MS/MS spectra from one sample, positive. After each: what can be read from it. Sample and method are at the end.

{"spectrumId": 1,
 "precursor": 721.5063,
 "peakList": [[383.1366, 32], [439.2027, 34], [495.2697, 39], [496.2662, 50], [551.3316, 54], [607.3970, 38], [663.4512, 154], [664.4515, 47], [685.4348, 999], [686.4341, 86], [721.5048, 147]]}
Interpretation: Ion formula probably C44H70N2O4P+. This ion alone may not settle the call. Some main peaks are unassigned, so the spectrum may be mixed. RT 10.3 min.

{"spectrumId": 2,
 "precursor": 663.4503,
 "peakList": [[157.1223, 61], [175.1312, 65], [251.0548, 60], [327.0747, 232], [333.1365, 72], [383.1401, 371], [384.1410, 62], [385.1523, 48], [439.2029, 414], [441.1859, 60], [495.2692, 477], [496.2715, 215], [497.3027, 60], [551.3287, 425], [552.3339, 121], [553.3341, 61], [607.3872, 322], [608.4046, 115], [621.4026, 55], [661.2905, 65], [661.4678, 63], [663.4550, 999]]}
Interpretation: [M+H]+ of C42H63O4P, probably Tris(2,4-di-tert-butylphenyl)phosphate, CC(C)(C)c1ccc(OP(=O)(Oc2ccc(C(C)(C)C)cc2C(C)(C)C)Oc2ccc(C(C)(C)C)cc2C(C)(C)C)c(C(C)(C)C)c1. RT 10.3 min.

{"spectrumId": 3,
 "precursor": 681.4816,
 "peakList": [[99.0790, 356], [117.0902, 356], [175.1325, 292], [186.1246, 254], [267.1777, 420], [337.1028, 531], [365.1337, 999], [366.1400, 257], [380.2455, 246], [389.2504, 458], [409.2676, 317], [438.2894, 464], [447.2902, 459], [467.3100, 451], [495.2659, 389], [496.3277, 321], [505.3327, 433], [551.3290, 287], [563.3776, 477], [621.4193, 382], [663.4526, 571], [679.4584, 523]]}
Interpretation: Ion formula probably C42H67NO4P+. The selected precursor is its M+1 isotope peak. RT 10.3 min.

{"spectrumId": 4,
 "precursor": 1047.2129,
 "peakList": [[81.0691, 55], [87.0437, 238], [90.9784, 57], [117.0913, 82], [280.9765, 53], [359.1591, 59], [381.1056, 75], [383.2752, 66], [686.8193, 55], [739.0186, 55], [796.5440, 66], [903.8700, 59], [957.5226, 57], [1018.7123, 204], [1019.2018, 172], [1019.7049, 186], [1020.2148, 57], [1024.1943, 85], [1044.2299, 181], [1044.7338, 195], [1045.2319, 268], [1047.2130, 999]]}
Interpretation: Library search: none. No formula scored well. By mass alone: 117.0913 C6H13O2+, 87.0437 C4H7O2+, 81.0691 C6H9+. RT 10.4 min.

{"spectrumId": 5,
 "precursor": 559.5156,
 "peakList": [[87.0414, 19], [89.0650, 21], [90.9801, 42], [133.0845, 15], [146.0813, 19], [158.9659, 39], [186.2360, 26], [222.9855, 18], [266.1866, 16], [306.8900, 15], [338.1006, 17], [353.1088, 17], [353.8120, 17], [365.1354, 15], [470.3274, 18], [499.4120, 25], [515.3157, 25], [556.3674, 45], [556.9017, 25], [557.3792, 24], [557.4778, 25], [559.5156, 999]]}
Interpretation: Ion formula C34H68N2NaO2+; adduct and structure open. This ion alone may not settle the call. RT 10.4 min.

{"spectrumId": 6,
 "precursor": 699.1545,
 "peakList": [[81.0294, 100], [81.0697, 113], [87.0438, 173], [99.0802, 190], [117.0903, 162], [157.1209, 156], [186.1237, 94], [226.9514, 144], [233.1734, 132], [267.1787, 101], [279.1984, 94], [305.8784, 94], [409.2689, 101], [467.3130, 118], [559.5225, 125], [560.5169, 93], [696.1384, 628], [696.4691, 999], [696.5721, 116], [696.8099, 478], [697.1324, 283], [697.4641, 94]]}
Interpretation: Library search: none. No formula scored well. By mass alone: 87.0438 C4H7O2+, 81.0697 C6H9+. RT 10.4 min.

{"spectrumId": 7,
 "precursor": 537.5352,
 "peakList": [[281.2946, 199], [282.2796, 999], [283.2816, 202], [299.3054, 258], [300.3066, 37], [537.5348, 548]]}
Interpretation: [M+H]+ of C34H68N2O2; a weak lead is N-[2-(hexadecanoylamino)ethyl]hexadecanamide, CCCCCCCCCCCCCCCC(=O)NCCNC(=O)CCCCCCCCCCCCCCC or something close to it. Class: Fatty Acyls. (p = 0.68). RT 10.4 min.
Chance of each structure for C34H68N2O2 [M+H]+: N-[2-(hexadecanoylamino)ethyl]hexadecanamide, CCCCCCCCCCCCCCCC(=O)NCCNC(=O)CCCCCCCCCCCCCCC 0.68; other 0.32
Assigned peaks: 281.2946 C18H37N2+; 282.2796 C18H36NO+; 299.3054 C18H39N2O+; 537.5348 C34H69N2O2+ precursor

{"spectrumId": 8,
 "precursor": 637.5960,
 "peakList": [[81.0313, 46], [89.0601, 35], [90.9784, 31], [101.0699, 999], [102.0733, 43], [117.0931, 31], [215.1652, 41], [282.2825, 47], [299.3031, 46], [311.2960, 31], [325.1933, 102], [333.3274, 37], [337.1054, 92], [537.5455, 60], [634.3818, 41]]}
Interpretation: Reads as inorganic or metal-containing ion. A better scan would help confirm this. (p = 0.61). RT 10.5 min.

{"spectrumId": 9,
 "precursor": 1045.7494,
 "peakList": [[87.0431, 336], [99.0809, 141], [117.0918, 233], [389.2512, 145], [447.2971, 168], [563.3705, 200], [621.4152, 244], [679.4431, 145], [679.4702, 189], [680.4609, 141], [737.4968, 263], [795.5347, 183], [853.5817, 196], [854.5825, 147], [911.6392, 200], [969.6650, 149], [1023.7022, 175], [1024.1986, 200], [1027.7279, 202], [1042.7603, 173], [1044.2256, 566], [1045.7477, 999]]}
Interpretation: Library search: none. No formula scored well. By mass alone: 117.0918 C6H13O2+, 99.0809 C6H11O+, 87.0431 C4H7O2+. RT 10.5 min.

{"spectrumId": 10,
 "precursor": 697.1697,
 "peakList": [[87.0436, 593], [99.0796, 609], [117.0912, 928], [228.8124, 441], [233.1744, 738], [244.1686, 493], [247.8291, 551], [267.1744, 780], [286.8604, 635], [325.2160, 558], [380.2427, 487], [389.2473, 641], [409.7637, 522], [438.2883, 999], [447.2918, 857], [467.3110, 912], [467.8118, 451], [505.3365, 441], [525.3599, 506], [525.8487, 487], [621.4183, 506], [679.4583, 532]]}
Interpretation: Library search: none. No formula scored well. By mass alone: 117.0912 C6H13O2+, 87.0436 C4H7O2+. RT 10.6 min.

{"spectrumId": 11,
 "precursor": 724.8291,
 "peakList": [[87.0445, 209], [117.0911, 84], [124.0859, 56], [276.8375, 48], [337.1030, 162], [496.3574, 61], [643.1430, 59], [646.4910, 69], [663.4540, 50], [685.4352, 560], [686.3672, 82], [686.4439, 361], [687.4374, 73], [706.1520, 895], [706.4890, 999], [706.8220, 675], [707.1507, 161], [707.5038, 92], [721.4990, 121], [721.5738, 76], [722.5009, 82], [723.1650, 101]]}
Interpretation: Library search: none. No formula scored well. By mass alone: 117.0911 C6H13O2+, 87.0445 C4H7O2+. RT 10.6 min.

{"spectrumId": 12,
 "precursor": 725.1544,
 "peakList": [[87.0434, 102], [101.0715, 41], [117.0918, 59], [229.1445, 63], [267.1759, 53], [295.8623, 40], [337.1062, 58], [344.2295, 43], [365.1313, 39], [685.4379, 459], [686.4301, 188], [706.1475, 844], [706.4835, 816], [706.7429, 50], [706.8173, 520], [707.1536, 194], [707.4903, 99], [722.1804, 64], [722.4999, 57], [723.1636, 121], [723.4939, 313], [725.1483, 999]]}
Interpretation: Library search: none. No formula scored well. By mass alone: 117.0918 C6H13O2+, 87.0434 C4H7O2+. RT 10.6 min.

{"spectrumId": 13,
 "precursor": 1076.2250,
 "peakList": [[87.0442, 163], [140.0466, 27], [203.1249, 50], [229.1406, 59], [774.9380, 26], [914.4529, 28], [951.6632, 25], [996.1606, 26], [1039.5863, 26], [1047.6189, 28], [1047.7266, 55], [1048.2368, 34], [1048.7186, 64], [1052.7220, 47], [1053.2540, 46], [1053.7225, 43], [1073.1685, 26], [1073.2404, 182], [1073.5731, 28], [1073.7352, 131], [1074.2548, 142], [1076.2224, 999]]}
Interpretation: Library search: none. No formula scored well. By mass alone: 87.0442 C4H7O2+. RT 10.7 min.

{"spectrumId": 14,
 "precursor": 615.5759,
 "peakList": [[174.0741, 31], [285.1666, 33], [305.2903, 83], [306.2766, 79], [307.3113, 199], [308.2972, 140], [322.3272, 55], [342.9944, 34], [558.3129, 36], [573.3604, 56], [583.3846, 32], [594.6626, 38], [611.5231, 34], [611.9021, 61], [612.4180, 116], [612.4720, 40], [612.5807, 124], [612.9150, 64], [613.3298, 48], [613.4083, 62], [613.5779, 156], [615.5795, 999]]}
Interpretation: Ion formula probably C38H76N2NaO2+. This ion alone may not settle the call. RT 10.8 min.

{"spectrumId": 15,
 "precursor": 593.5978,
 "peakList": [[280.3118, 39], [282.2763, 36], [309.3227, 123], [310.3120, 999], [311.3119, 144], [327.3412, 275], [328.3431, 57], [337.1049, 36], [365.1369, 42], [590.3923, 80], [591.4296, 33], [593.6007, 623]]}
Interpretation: [M+H]+ of C38H76N2O2; a weak lead is CCCCCCCCCCCCCCCCCC(=O)NCCNC(=O)CCCCCCCCCCCCCCCCC or something close to it. A better scan would help confirm this. (p = 0.62). RT 10.9 min.
Chance of each structure for C38H76N2O2 [M+H]+: CCCCCCCCCCCCCCCCCC(=O)NCCNC(=O)CCCCCCCCCCCCCCCCC 0.62; CC(C)CCCCCCCCCCCCCCC(=O)NCCNC(=O)CCCCCCCCCCCCCCC(C)C 0.07; other 0.31
Assigned peaks: 310.3120 C20H40NO+; 593.6007 C38H77N2O2+ precursor

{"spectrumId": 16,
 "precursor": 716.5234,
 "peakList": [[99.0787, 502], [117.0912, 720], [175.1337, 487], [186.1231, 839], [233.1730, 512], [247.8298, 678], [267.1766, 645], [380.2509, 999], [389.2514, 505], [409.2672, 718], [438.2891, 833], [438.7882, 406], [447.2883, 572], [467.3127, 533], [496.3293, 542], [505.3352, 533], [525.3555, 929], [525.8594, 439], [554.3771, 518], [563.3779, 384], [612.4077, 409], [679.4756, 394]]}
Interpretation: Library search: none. No formula scored well. By mass alone: 117.0912 C6H13O2+. RT 10.9 min.

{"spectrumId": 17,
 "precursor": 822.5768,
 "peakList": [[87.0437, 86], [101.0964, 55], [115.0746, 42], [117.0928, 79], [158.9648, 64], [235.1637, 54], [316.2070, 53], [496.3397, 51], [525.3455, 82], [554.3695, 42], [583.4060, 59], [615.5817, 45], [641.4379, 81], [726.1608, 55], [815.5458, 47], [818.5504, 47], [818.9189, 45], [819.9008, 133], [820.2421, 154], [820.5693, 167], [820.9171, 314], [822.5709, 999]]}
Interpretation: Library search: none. No formula scored well. By mass alone: 101.0964 C6H13O+, 87.0437 C4H7O2+. RT 10.9 min.

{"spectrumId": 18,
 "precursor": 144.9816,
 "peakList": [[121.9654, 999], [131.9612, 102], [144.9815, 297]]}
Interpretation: Reads as inorganic or metal-containing ion. (p = 0.80). RT 11.0 min.

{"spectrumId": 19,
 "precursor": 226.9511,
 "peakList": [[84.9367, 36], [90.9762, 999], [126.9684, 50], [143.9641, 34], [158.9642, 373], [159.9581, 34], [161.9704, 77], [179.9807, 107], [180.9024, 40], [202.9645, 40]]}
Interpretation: Reads as inorganic or metal-containing ion. (p = 0.80). RT 11.0 min.

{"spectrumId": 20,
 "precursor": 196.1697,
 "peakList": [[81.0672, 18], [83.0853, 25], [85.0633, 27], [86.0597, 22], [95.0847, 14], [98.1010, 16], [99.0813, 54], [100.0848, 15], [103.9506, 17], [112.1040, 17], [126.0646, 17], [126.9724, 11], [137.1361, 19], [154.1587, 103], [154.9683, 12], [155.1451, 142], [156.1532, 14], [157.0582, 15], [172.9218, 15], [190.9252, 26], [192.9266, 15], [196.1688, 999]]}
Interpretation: Ion formula C12H22NO+; adduct and structure open. A better scan would help confirm this. RT 11.0 min.

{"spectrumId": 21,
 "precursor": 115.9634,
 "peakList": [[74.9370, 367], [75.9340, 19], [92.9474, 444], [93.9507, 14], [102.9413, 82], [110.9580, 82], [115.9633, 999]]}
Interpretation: Reads as inorganic or metal-containing ion. (p = 0.80). RT 11.1 min.

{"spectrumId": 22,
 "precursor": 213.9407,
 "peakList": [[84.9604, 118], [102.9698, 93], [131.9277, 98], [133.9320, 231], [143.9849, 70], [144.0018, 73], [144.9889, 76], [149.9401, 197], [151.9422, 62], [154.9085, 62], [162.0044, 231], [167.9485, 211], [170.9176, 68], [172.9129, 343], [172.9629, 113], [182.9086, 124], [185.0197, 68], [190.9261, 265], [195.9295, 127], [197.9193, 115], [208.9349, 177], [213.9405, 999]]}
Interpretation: Reads as inorganic or metal-containing ion. (p = 0.65). RT 11.1 min.

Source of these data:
Organism: Homo sapiens
Instrument: maXis
This injection: material: feces
Dataset: Danone fermentation study
